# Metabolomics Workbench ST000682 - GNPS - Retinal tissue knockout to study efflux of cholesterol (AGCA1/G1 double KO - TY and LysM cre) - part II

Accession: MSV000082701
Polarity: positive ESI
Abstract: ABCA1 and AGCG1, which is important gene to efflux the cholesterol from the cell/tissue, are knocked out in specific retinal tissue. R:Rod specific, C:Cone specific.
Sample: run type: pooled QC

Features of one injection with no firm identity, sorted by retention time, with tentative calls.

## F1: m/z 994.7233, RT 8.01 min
994.7284 999 C60H101NO8P+ (precursor)
667.5258 241
184.0722 109 C5H15NO4P+
727.5016 25
707.4984 15 C41H72O7P+
727.5887 13
727.6813 8
Annotation: Ion formula probably C60H101NO8P+.

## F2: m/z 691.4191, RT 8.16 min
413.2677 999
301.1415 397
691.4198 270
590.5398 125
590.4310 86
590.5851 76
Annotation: C40H60NaO8+; most likely C40H60O8 as [M+Na]+. No structure assigned.

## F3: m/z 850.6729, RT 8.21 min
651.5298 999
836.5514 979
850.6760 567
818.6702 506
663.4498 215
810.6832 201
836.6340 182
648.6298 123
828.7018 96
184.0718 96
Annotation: Ion formula probably C48H93NNaO9+. This ion alone may not settle the call.

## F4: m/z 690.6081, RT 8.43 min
579.5339 999 C37H71O4+
690.6063 219 C43H80NO5+ (precursor)
341.3041 119 C21H41O3+
614.5714 106 C37H76NO5+ (loss of C6H4)
313.2741 69 C19H37O3+
673.5786 60 C43H77O5+ (loss of NH3)
655.5630 31
389.3062 31
Annotation: Ion formula probably C43H80NO5+.

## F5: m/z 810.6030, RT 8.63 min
810.6015 999 C46H85NO8P+ (precursor)
478.3893 959 C29H52NO4+
449.3386 582 C24H50O5P+
184.0731 153 C5H15NO4P+
412.2972 58
449.4837 41
793.5314 38
751.5223 33
449.3980 30
Annotation: C46H85NO8P+; most likely C46H84NO8P as [M+H]+. No structure assigned. Class: Glycerophospholipids.

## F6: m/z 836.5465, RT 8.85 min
647.5583 999 C41H75O5+
750.5531 539
651.5255 295
607.5685 275
836.5524 255 C46H79NO10P+ (precursor)
612.5977 39
683.6592 35
Annotation: C46H79NO10P+; most likely C46H78NO10P as [M+H]+. No structure assigned. Class: Glycerophospholipids.

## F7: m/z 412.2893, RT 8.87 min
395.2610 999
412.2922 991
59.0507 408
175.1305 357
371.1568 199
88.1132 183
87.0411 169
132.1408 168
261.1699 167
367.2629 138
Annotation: Mass differences fit NH3 to 395.2610.

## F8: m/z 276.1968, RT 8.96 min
130.1586 999 C8H20N+
234.1833 233
161.0980 70
220.1288 56
173.9923 42
177.1243 36
Annotation: C17H26NO2+; most likely C17H25NO2 as [M+H]+. No structure assigned.

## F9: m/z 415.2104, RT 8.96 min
234.1824 999
119.0857 830 C9H11+
276.1970 594
130.1599 216
220.1342 163
276.1375 161
135.0807 125 C9H11O+
177.1226 109
137.1000 91
164.0676 80
Annotation: Ion formula probably C22H32NaO6+.

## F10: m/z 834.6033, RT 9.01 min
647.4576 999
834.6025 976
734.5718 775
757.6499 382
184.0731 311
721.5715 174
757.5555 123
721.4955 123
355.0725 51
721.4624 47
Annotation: Ion formula probably C48H85NO8P+.

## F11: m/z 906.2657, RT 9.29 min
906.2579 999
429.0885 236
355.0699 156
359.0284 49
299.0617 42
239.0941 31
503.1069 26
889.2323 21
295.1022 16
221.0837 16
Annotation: Likely siloxane background ion.

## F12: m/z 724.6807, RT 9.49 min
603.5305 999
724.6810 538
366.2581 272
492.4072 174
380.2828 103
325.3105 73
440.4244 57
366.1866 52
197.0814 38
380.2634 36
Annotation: Ion formula probably C45H90NO5+. Much of the strong signal is not assigned to this ion.

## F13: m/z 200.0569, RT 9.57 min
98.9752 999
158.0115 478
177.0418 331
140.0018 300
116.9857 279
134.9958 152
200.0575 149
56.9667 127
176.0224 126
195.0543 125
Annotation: Reads as calcium adduct ion (CaC5H15NO3Na+).

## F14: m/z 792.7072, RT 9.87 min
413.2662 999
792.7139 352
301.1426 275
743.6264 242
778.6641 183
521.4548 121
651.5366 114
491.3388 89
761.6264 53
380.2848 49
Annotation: Ion formula probably C49H94NO6+.

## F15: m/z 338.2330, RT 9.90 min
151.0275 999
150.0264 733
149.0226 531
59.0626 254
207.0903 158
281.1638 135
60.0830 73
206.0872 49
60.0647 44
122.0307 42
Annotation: Ion formula probably C19H32NO4+.

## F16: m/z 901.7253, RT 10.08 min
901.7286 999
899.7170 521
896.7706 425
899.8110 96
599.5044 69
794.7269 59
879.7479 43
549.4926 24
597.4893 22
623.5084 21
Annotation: The ion is C57H98NaO6+. This ion alone may not settle the call.

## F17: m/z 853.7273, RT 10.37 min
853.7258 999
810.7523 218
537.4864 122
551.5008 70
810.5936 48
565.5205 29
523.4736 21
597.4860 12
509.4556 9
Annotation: The ion is C53H98NaO6+. This ion alone may not settle the call.

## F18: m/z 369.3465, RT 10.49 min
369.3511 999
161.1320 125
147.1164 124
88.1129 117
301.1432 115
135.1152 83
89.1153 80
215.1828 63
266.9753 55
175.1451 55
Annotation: Tentative formulas, best first: C22H45N2O2+, score 0.14. Small ions: 161.1320 C12H17+, 147.1164 C11H15+, 88.1129 C5H14N+.

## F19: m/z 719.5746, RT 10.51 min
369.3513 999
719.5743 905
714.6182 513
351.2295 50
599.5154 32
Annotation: Probably CE 22:6, C49H76O2, as [M+Na]+.

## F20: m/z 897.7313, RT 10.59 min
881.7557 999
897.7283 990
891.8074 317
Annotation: The ion is C55H102KO6+. This ion alone may not settle the call. Much of the strong signal is not assigned to this ion.

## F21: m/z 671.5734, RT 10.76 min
369.3532 999 C27H45+
671.5740 771 C47H75O2+ (precursor)
666.6112 148
303.2317 45 C20H31O2+
338.2255 38
161.1319 37
175.1494 32
338.3381 31
Annotation: Probably CE 20:5, C47H74O2, as [M+H]+.

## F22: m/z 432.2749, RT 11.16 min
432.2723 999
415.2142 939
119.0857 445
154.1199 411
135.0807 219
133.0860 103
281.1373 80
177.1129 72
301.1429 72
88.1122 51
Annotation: Small ions: 135.0807 C9H11O+, 119.0857 C9H11+, 88.1122 C5H14N+.

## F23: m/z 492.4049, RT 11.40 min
102.1283 999
301.1415 622
383.3322 506 C27H43O+
492.4060 400 C30H54NO4+ (precursor)
383.1482 31
Annotation: Ion formula probably C30H54NO4+.

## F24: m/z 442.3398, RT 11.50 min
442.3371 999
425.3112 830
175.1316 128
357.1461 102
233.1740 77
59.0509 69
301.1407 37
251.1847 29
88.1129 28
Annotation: Mass differences fit NH3 to 425.3112.

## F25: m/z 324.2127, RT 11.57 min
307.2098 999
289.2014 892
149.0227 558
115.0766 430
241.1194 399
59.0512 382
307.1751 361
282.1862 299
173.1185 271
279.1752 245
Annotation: Not annotated.

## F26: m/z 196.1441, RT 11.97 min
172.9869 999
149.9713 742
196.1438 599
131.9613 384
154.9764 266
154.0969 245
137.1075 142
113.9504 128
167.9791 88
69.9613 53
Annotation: Mass differences fit C3H6 to 154.0969. Small ions: 154.0969 C7H12N3O+, 137.1075 C8H13N2+.

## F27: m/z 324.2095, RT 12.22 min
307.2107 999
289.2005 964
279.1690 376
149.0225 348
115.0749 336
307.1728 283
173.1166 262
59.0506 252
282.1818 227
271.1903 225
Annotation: Not annotated.

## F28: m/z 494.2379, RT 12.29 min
494.2394 999 C26H40NO4S2+ (precursor)
476.2260 583 C26H38NO3S2+ (loss of H2O)
102.1270 112 C6H16N+
167.9942 68 C7H6NS2+
277.2173 66 C18H29O2+
295.2277 65 C18H31O3+
325.2189 65 C19H33O2S+
293.1943 54 C18H29OS+
103.1314 50
309.2405 39 C19H33O3+
Annotation: Ion formula probably C26H40NO4S2+.
